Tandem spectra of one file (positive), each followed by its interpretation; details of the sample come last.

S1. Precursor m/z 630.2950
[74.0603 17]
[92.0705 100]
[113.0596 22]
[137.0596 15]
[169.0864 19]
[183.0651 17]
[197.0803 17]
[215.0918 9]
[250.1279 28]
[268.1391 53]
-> Tentative formulas, best first: C26H48NO16+ (score 0.60, explains 97%). Assuming C26H48NO16+: main product ions: 268.1391 C10H22NO7+, 250.1279 C10H20NO6+, 215.0918 C10H15O5+, 197.0803 C10H13O4+, 183.0651 C9H11O4+, 169.0864 C9H13O3+, 137.0596 C8H9O2+, 113.0596 C6H9O2+. RT 21 s.

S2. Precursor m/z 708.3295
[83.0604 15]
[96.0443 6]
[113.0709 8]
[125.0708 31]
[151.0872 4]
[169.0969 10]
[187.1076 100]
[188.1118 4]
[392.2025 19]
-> By mass alone: 169.0969 C8H13N2O2+, 125.0708 C6H9N2O+, 113.0709 C5H9N2O+, 96.0443 C5H6NO+, 83.0604 C4H7N2+. RT 22 s.

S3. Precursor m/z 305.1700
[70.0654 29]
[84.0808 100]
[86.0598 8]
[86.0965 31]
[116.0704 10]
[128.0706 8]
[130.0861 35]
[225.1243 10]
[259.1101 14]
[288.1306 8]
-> Best ion formula, uncertain: C13H25N2O6+. This ion alone may not settle the call. Estimated probability 0.85. RT 37 s.
Peaks:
- m/z 70.0654 C4H8N+
- m/z 84.0808 C5H10N+
- m/z 86.0598 C4H8NO+
- m/z 86.0965 C5H12N+
- m/z 116.0704 C5H10NO2+ (loss of C8H15NO4)
- m/z 128.0706 C6H10NO2+ (loss of C7H15NO4)
- m/z 130.0861 C6H12NO2+ (loss of C7H13NO4)

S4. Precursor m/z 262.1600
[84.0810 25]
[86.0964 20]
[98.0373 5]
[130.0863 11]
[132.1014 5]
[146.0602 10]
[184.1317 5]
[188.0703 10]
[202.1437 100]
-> By mass alone: 130.0863 C6H12NO2+, 86.0964 C5H12N+, 84.0810 C5H10N+. Possible markers: 86.0964 (leucine or isoleucine immonium), 84.0810 (lysine or pipecolate immonium). RT 59 s.

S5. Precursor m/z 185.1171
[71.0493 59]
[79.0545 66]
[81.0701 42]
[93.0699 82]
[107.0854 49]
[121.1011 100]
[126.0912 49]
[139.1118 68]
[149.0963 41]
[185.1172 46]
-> Precursor loses 2 H2O to 149.0963, CH2O2 to 139.1118, CH2O2 + H2O to 121.1011. By mass alone: 139.1118 C9H15O+, 126.0912 C7H12NO+, 121.1011 C9H13+, 107.0854 C8H11+, 93.0699 C7H9+, 81.0701 C6H9+, 79.0545 C6H7+, 71.0493 C4H7O+. RT 161 s.

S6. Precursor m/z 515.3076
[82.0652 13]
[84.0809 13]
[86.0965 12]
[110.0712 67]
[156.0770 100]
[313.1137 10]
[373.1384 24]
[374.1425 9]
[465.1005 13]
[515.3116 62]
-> By mass alone: 110.0712 C5H8N3+, 86.0965 C5H12N+, 84.0809 C5H10N+, 82.0652 C5H8N+. Possible markers: 110.0712 (histidine immonium). RT 197 s.

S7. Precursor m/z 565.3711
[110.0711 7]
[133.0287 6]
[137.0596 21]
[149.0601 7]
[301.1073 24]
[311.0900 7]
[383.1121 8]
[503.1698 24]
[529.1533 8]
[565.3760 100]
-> By mass alone: 110.0711 C5H8N3+. Possible markers: 110.0711 (histidine immonium). RT 237 s.

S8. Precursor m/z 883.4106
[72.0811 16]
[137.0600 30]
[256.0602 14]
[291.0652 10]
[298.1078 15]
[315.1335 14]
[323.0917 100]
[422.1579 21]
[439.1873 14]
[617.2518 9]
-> By mass alone: 137.0600 C8H9O2+, 72.0811 C4H10N+. RT 239 s.

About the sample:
Species: Mus musculus
Instrument: Q Exactive
Strain: C57BL/6N
Latitude and longitude as deposited: 42.06 N, 87.67 W
Time: pre sleep deprivation
Treatment: MV
Material: stool
Sleep: sleep deprivation
Method: C18 reverse phase, positive mode, Q Exactive
Extract: methanol-water (1:1)
Study: ONR Primary - Stool
